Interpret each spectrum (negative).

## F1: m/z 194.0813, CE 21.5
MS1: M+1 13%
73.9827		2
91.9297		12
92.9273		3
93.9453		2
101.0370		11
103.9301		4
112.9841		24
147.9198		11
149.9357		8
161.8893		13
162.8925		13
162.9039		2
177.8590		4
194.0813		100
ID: Likely inorganic or metal-containing ion. A better scan would help confirm this. RT 33.2 min.

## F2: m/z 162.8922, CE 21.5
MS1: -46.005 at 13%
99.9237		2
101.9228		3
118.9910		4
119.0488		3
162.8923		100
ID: Likely inorganic or metal-containing ion. A better scan would help confirm this. RT 33.2 min.

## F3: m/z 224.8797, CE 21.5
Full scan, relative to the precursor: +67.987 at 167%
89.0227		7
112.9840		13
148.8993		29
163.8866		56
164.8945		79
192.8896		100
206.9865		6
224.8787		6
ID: Likely inorganic or metal-containing ion. RT 33.1 min.

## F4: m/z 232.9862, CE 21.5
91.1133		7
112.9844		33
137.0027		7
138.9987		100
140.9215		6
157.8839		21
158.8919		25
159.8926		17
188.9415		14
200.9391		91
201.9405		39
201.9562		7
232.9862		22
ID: Likely inorganic or metal-containing ion. The spectrum may be mixed. RT 33.2 min.

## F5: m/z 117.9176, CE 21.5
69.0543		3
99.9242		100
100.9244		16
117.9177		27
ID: Likely inorganic or metal-containing ion. The spectrum may be mixed. RT 33.2 min.

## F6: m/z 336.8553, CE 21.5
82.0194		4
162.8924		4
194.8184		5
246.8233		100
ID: Likely inorganic or metal-containing ion. RT 33.2 min.

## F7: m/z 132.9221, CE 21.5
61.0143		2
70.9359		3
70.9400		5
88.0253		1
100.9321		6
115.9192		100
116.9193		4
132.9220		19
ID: Likely inorganic or metal-containing ion. A better scan would help confirm this. RT 33.2 min.

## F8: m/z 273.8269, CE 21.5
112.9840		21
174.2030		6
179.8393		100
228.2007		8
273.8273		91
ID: Likely inorganic or metal-containing ion. A better scan would help confirm this. RT 33.2 min.

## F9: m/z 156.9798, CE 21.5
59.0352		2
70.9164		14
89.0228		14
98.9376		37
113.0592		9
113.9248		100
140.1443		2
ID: Likely inorganic or metal-containing ion. The spectrum may be mixed. RT 33.2 min.

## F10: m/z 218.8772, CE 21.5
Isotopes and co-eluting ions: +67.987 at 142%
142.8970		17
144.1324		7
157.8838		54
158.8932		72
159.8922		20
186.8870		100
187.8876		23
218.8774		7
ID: Likely inorganic or metal-containing ion. RT 33.2 min.

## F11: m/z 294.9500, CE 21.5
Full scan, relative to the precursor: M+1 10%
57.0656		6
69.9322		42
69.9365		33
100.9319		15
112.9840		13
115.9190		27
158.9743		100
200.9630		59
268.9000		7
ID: Likely inorganic or metal-containing ion. RT 33.2 min.

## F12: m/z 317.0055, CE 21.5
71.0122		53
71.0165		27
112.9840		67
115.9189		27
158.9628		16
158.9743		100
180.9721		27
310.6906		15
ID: Likely inorganic or metal-containing ion. RT 33.2 min.

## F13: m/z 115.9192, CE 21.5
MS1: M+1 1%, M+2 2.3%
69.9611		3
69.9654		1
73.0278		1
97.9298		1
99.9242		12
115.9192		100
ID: Likely inorganic or metal-containing ion. A better scan would help confirm this. RT 33.2 min.

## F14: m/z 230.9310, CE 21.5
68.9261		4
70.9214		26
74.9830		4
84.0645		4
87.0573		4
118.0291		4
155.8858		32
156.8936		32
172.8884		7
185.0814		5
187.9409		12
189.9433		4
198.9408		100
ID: Likely inorganic or metal-containing ion. RT 33.2 min.

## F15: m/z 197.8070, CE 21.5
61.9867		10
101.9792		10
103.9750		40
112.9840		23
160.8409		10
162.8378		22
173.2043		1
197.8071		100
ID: Likely inorganic or metal-containing ion. The spectrum may be mixed. RT 33.2 min.

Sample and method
Organism or sample type: Solanum lycopersicum
Mass spectrometer: Thermo Q Exactive Plus Orbitrap
Material: roots
Treatment: hypoxia (48 h waterlogging)
Method: C30 reversed phase, negative mode
Strain: Moneymaker
Extract: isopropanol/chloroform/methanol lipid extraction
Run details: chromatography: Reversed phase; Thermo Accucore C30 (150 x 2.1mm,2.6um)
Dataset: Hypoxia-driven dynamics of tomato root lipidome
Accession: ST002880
